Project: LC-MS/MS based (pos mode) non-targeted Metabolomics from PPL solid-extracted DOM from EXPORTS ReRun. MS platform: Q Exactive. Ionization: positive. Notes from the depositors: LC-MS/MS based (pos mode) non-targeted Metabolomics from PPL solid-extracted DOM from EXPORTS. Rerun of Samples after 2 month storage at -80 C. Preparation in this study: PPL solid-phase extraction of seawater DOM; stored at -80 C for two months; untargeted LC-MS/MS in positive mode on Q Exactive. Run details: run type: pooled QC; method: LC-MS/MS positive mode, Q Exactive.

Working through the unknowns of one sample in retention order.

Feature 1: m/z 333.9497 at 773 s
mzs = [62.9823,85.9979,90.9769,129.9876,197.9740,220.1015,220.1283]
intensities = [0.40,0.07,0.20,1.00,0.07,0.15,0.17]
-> Likely inorganic or metal-containing ion.

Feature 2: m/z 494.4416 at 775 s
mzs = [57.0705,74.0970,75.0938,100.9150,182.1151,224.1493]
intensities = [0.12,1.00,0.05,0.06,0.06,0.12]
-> No formula scored well. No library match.

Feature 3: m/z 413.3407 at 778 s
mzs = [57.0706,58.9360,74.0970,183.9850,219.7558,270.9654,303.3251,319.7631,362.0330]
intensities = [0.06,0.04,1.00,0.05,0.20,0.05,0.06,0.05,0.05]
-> No formula scored well. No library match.
